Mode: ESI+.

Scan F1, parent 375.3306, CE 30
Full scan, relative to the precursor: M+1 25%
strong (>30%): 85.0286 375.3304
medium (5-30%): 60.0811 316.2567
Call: By mass alone: 85.0286 C4H5O2+, 60.0811 C3H10N+. No formula scored well. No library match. RT = 236 s

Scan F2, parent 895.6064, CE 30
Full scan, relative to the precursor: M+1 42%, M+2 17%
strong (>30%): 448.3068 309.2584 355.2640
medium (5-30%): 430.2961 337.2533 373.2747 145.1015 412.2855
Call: Best ion formula, uncertain: C52H83N2O10+. RT = 232 s.
Annotated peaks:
  m/z 448.3068 C26H42NO5+
  m/z 430.2961 C26H40NO4+
  m/z 412.2855 C26H38NO3+
  m/z 373.2747 C24H37O3+
  m/z 355.2640 C24H35O2+
  m/z 337.2533 C24H33O+
  m/z 309.2584 C23H33+
  m/z 145.1015 C11H13+

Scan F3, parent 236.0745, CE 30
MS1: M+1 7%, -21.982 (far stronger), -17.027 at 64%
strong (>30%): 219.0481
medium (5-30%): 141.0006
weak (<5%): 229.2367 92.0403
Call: Best ion formula, uncertain: C12H14NO2S+. RT = 236 s.
Annotated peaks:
  m/z 219.0481 C12H11O2S+ (NH3 lost)
  m/z 141.0006 C6H5O2S+ (C6H9N lost)

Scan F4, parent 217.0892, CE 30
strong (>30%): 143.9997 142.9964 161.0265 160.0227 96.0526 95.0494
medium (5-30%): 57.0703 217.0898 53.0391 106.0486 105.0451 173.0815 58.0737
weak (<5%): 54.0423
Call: Probably not a sample metabolite as such: magnesium adduct ion, MgC4H16N3O4Na+. RT = 228 s

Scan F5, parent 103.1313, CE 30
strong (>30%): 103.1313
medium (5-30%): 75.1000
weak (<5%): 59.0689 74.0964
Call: Ion formula C6H16N+; adduct and structure open. The selected precursor is its M+1 isotope peak. RT = 230 s

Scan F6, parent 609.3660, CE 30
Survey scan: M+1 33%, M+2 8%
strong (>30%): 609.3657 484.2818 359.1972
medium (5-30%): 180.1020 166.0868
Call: Ion C34H49N4O6+, likely [M+H]+ of C34H48N4O6; structure open. RT = 227 s.
Candidates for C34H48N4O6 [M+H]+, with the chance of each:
  CCC1C(=O)NC(C(C)C2=NC(=Cc3[nH]c(CC4NC(=O)C(C)C4CC)c(C)c3CCC(=O)O)C(CCC(=O)O)=C2C)C1C, p=0.16
  CCC1=C(C)C(Cc2[nH]c(CC3N=C(CC4NC(=O)C(C)C4CC)C(C)=C3CCC(=O)O)c(CCC(=O)OC)c2C)NC1=O (in silico), p=0.04
  none of these, p=0.80
Annotated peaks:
  m/z 609.3657 C34H49N4O6+ precursor
  m/z 484.2818 C27H38N3O5+
  m/z 359.1972 C20H27N2O4+
  m/z 180.1020 C10H14NO2+
  m/z 166.0868 C9H12NO2+

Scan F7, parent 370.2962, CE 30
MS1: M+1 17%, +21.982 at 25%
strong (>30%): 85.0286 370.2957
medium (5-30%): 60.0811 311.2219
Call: Ion C21H40NO4+, likely [M]+ of C21H40NO4; structure open. Likely class: Fatty Acyls. RT = 237 s.
Annotated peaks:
  m/z 370.2957 C21H40NO4+ precursor
  m/z 311.2219 C18H31O4+ (C3H9N lost)
  m/z 85.0286 C4H5O2+
  m/z 60.0811 C3H10N+

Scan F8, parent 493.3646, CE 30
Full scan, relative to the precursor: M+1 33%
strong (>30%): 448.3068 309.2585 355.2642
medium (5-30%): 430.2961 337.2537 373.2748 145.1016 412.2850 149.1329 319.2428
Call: Ion C28H49N2O5+, likely [M+NH4]+ of C28H45NO5; structure open. RT = 227 s.
Annotated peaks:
  m/z 448.3068 C26H42NO5+ (C2H7N lost)
  m/z 430.2961 C26H40NO4+ (C2H9NO lost)
  m/z 412.2850 C26H38NO3+ (C2H11NO2 lost)
  m/z 373.2748 C24H37O3+
  m/z 149.1329 C11H17+
  m/z 145.1016 C11H13+

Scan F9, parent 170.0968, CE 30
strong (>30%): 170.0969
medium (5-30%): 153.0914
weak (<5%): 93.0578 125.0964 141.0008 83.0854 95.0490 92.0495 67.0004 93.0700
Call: Ion formula C12H12N+; adduct and structure open. RT = 232 s

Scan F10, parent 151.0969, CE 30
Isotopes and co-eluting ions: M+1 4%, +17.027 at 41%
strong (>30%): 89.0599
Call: Ion C6H15O4+, likely [M+H]+ of C6H14O4; structure open. RT = 230 s.
Candidates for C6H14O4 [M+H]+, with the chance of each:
  Triethylene glycol, OCCOCCOCCO, p=0.41
  none of these, p=0.59
Annotated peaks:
  m/z 89.0599 C4H9O2+ (C2H6O2 lost)

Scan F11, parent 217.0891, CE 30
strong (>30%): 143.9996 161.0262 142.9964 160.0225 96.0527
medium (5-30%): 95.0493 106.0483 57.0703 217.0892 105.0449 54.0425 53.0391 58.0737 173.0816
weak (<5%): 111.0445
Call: Probably not a sample metabolite as such: magnesium adduct ion, MgC4H16N3O4Na+. RT = 231 s

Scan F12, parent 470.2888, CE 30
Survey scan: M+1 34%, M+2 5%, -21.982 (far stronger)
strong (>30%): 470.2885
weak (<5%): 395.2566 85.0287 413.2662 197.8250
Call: Best ion formula, uncertain: C26H41NNaO5+. A better scan would help confirm this. RT = 236 s.
Candidates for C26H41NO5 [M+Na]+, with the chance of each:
  CC(CCC(=O)NCC(=O)O)C1CCC2C3C(O)CC4CC(=O)CCC4(C)C3CCC12C (in silico), p=0.08
  7-oxo-glycolithocholate, CC(CCC(=O)NCC(=O)O)C1CCC2C3C(=O)CC4CC(O)CCC4(C)C3CCC12C, p=0.05
  CC(CCC(=O)NCC(=O)O)C1CCC2C3CCC4CC(O)CCC4(C)C3CC(=O)C12C (in silico), p=0.03
  none of these, p=0.84
Annotated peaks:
  m/z 470.2885 C26H41NNaO5+ precursor
  m/z 413.2662 C24H38NaO4+ (C2H3NO lost)
  m/z 395.2566 C24H36NaO3+ (C2H5NO2 lost)
  m/z 85.0287 C4H5O2+

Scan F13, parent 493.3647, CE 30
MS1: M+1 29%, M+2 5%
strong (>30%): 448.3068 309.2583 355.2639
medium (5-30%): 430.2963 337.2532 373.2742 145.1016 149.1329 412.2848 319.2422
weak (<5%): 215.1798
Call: Ion C28H49N2O5+, likely [M+NH4]+ of C28H45NO5; structure open. RT = 234 s.
Annotated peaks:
  m/z 448.3068 C26H42NO5+ (C2H7N lost)
  m/z 430.2963 C26H40NO4+ (C2H9NO lost)
  m/z 412.2848 C26H38NO3+ (C2H11NO2 lost)
  m/z 373.2742 C24H37O3+
  m/z 215.1798 C16H23+
  m/z 149.1329 C11H17+
  m/z 145.1016 C11H13+

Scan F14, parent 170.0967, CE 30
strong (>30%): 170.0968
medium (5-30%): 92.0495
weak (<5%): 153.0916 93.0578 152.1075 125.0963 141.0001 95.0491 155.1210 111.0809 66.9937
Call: Ion formula C12H12N+; adduct and structure open. May be an in-source fragment. RT = 236 s

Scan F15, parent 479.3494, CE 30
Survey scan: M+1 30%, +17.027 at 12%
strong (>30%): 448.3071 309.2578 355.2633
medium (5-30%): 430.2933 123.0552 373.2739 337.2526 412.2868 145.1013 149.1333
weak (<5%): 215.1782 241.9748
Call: Best ion formula, uncertain: C27H47N2O5+. RT = 234 s.
Annotated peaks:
  m/z 448.3071 C26H42NO5+ (CH5N lost)
  m/z 412.2868 C26H38NO3+ (CH9NO2 lost)
  m/z 373.2739 C24H37O3+
  m/z 355.2633 C24H35O2+
  m/z 337.2526 C24H33O+
  m/z 149.1333 C11H17+
  m/z 145.1013 C11H13+
  m/z 123.0552 C6H7N2O+

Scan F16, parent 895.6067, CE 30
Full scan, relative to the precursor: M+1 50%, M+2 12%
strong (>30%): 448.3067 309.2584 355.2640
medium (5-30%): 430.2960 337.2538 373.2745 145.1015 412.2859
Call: Best ion formula, uncertain: C52H83N2O10+. Likely class: Steroids and steroid derivatives. RT = 229 s.
Annotated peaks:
  m/z 448.3067 C26H42NO5+
  m/z 430.2960 C26H40NO4+
  m/z 412.2859 C26H38NO3+
  m/z 373.2745 C24H37O3+
  m/z 355.2640 C24H35O2+
  m/z 337.2538 C24H33O+
  m/z 309.2584 C23H33+
  m/z 145.1015 C11H13+

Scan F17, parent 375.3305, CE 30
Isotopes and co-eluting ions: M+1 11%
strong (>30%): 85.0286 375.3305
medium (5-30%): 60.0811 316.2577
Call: By mass alone: 85.0286 C4H5O2+, 60.0811 C3H10N+. No formula scored well. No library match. RT = 229 s

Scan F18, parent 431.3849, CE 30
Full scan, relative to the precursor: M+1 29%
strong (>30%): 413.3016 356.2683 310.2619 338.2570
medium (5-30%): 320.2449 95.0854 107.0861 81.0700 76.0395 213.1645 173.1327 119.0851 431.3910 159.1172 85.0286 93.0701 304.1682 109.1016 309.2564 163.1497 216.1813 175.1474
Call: By mass alone: 173.1327 C13H17+, 159.1172 C12H15+, 109.1016 C8H13+, 107.0861 C8H11+, 95.0854 C7H11+, 93.0701 C7H9+, 85.0286 C4H5O2+, 81.0700 C6H9+, 76.0395 C2H6NO2+. No formula scored well. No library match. RT = 229 s

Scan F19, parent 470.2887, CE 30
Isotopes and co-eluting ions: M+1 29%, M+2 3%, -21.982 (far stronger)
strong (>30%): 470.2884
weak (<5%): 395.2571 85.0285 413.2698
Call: Best ion formula, uncertain: C26H41NNaO5+. A better scan would help confirm this. RT = 233 s.
Candidates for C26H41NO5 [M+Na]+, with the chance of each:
  CC(CCC(=O)NCC(=O)O)C1CCC2C3C(O)CC4CC(=O)CCC4(C)C3CCC12C (in silico), p=0.08
  7-oxo-glycolithocholate, CC(CCC(=O)NCC(=O)O)C1CCC2C3C(=O)CC4CC(O)CCC4(C)C3CCC12C, p=0.05
  CC(CCC(=O)NCC(=O)O)C1CCC2C3CCC4CC(O)CCC4(C)C3CC(=O)C12C (in silico), p=0.03
  none of these, p=0.84
Annotated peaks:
  m/z 470.2884 C26H41NNaO5+ precursor
  m/z 413.2698 C26H37O4+ (H4NNaO lost)
  m/z 395.2571 C24H36NaO3+ (C2H5NO2 lost)
  m/z 85.0285 C4H5O2+

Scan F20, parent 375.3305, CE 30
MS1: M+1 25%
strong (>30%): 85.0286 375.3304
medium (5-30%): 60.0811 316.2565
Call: By mass alone: 85.0286 C4H5O2+, 60.0811 C3H10N+. No formula scored well. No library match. RT = 233 s

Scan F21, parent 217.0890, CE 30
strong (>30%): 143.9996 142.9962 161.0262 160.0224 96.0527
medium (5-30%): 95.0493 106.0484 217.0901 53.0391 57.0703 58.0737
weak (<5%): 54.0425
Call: Probably not a sample metabolite as such: magnesium adduct ion, MgC4H16N3O4Na+. RT = 235 s

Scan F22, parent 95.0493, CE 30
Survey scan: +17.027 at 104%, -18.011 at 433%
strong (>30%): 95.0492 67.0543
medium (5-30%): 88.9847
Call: Ion formula C6H7O+; adduct and structure open. A better scan would help confirm this. RT = 230 s.
Annotated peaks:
  m/z 95.0492 C6H7O+ precursor
  m/z 67.0543 C5H7+ (CO lost)

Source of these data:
Species: Homo sapiens
MS platform: Thermo Q Exactive Plus Orbitrap
Study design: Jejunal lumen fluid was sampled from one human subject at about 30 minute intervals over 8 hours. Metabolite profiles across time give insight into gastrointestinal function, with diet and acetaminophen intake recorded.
This injection: material: jejunum lumen supernatant; time: time point 3; method: HILIC, positive mode; factor: Time point 3
Study: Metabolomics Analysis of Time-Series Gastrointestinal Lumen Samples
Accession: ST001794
